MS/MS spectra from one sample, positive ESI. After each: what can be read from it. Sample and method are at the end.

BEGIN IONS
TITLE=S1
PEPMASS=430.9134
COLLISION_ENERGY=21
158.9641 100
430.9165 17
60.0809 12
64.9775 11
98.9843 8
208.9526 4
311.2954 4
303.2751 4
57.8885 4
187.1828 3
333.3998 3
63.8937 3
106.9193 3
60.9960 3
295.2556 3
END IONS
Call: Reads as inorganic or metal-containing ion. This scan alone may not settle the call. The spectrum may be mixed. It comes off at 595 s.

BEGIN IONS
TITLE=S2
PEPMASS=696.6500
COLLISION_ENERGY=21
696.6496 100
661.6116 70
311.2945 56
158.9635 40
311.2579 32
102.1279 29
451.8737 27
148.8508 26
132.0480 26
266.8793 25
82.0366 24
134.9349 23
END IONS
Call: Ion formula probably C43H86NO5+. It comes off at 597 s.

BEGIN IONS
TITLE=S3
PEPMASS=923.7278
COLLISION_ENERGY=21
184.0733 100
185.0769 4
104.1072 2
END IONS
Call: Probably PC 46:4, C54H100NO8P, as [M+H]+. The selected precursor is its M+1 isotope peak. It comes off at 600 s.

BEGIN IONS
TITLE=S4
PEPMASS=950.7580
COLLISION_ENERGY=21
184.0734 100 C5H15NO4P+
950.7554 92 C56H105NO8P+ precursor
233.7063 3
225.5302 3
102.1279 2
184.6539 2
257.5037 2
END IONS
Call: Tentatively the lipid PC 48:4 (C56H104NO8P, [M+H]+). This scan alone may not settle the call. It comes off at 603 s.

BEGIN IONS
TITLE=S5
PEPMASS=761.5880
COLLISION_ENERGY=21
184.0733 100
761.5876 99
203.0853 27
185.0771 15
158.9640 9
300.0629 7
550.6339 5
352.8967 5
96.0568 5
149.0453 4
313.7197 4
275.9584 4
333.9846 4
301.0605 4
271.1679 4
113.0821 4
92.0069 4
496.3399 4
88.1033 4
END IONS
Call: Lipid PC 34:1 (C42H82NO8P, [M+H]+); chains and positions are not fixed. The selected precursor is its M+1 isotope peak. It comes off at 607 s.

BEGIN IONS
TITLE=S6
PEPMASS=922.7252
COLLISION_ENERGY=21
922.7236 100 C54H101NO8P+ precursor
184.0730 22 C5H15NO4P+
739.6570 16
863.6520 16 C51H92O8P+ (C3H9N lost)
146.9819 11
717.6741 6 C47H89O4+
202.0900 3
172.1564 3
279.9441 3
388.2570 3
104.0875 2
714.6058 2 C46H83O3P+•
END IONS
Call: C54H101NO8P+; most likely C54H100NO8P as [M+H]+. No structure assigned. This scan alone may not settle the call. It comes off at 608 s.

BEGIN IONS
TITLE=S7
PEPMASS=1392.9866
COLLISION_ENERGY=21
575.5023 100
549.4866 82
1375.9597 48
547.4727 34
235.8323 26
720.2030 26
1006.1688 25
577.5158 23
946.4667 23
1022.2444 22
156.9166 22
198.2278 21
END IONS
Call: Ion formula probably C75H144NO17P2+. This scan alone may not settle the call. Some main peaks are unassigned, so the spectrum may be mixed. It comes off at 609 s.

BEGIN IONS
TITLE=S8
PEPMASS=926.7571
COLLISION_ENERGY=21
184.0732 100 C5H15NO4P+
926.7565 93 C54H105NO8P+ precursor
END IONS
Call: C54H105NO8P+; most likely C54H104NO8P as [M+H]+. No structure assigned. Likely class: Glycerophospholipids. It comes off at 610 s.

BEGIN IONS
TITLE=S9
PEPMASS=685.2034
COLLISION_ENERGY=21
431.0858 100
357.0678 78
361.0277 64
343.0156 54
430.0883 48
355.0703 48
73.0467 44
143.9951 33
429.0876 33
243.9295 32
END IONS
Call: Reads as siloxane background ion. This scan alone may not settle the call. It comes off at 611 s.

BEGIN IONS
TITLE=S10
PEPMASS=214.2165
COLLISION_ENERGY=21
214.2165 100 C13H28NO+ precursor
154.1589 27 C10H20N+ (C3H8O lost)
158.0270 6
141.0002 3
202.0898 2
118.8430 1
96.0200 1
53.9507 1
END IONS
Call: Ion formula probably C13H28NO+. The call may need more than this one scan. It comes off at 612 s.

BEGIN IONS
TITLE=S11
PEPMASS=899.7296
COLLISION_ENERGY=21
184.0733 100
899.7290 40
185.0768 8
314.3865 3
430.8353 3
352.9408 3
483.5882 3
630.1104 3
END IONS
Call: Probably PC 44:2, C52H100NO8P, as [M+H]+. The selected precursor is its M+1 isotope peak. It comes off at 612 s.

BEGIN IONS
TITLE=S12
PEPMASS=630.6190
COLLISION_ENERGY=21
630.6173 100 C42H80NO2+ precursor
612.6069 55 C42H78NO+ (H2O lost)
390.3715 4
451.4974 4
89.8760 4
83.9698 3
309.8856 3
169.8353 3
183.0472 3
471.2124 3
131.0282 3
202.8185 3
198.7786 3
END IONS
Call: Composition C42H80NO2+; not identified further. This scan alone may not settle the call. It comes off at 613 s.

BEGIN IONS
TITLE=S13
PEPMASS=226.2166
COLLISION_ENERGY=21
226.2166 100 C14H28NO+ precursor
154.1591 12 C10H20N+ (C4H8O lost)
126.1278 8 C8H16N+
86.0965 5 C5H12N+
103.1309 3
100.1122 3 C6H14N+
102.1277 3 C6H16N+
166.1590 3 C11H20N+ (C3H8O lost)
184.1695 2 C11H22NO+ (C3H6 lost)
66.9465 2
75.0759 2
63.9366 2
END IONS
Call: Ion formula probably C14H28NO+. It comes off at 613 s.

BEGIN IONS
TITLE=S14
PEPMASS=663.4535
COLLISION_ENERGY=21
663.4531 100 C42H64O4P+ precursor
551.3279 68 C34H48O4P+
495.2655 54 C30H40O4P+
607.3905 52 C38H56O4P+ (C4H8 lost)
439.2029 6 C26H32O4P+
608.3929 3
552.3336 2
95.0857 2
496.2689 1
END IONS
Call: Likely Tris(2,4-di-tert-butylphenyl)phosphate, CC(C)(C)c1ccc(OP(=O)(Oc2ccc(C(C)(C)C)cc2C(C)(C)C)Oc2ccc(C(C)(C)C)cc2C(C)(C)C)c(C(C)(C)C)c1 (C42H63O4P, [M+H]+). Likely class: Organic phosphoric acids and derivatives. It comes off at 618 s.
Possible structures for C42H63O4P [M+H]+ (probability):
- Tris(2,4-di-tert-butylphenyl)phosphate, CC(C)(C)c1ccc(OP(=O)(Oc2ccc(C(C)(C)C)cc2C(C)(C)C)Oc2ccc(C(C)(C)C)cc2C(C)(C)C)c(C(C)(C)C)c1: 0.81
- not listed: 0.19

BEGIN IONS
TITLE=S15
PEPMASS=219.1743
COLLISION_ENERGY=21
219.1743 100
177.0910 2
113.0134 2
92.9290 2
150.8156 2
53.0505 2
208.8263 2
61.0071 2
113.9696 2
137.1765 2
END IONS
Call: Ion formula probably C15H23O+. This scan alone may not settle the call. It comes off at 619 s.

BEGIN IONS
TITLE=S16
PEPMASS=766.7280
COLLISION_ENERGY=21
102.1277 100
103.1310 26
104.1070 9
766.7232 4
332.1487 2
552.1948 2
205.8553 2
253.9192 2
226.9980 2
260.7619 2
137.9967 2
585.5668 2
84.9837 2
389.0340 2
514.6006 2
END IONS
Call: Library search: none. No formula scored well. The spectrum may be mixed. It comes off at 621 s.

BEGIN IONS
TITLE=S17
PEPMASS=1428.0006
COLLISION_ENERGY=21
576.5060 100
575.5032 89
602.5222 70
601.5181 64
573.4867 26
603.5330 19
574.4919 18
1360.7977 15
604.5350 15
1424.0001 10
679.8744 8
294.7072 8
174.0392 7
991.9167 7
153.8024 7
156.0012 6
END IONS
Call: Composition C79H145O17P2+; not identified further. Some main peaks are unassigned, so the spectrum may be mixed. It comes off at 623 s.

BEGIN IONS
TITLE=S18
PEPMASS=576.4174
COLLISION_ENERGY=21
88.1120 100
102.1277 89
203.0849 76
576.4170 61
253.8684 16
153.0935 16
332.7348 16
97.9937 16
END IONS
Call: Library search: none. No formula scored well. It comes off at 625 s.

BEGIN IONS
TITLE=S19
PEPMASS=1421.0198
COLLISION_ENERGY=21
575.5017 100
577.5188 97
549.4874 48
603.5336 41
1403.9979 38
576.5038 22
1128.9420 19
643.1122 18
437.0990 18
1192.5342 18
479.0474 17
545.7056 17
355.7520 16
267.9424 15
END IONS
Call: Ion formula probably C77H148NO17P2+. Some main peaks are unassigned, so the spectrum may be mixed. It comes off at 627 s.

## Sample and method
Sample origin: Homo sapiens; human cytomegalovirus
Acquired on: Thermo Orbitrap Exploris 240
Study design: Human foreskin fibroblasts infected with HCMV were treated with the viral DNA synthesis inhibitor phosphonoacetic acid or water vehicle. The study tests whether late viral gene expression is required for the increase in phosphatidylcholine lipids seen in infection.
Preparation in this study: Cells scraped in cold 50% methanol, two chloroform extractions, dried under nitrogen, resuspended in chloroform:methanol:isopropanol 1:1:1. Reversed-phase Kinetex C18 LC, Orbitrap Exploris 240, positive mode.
Run details: method: positive mode, reversed phase C18; material: cultured primary fibroblast cells; treatment: HCMV infection with phosphonoacetic acid; time: 72 hours post infection; dose: 100 ug/mL; strain: primary human foreskin fibroblasts (HFF)
Project: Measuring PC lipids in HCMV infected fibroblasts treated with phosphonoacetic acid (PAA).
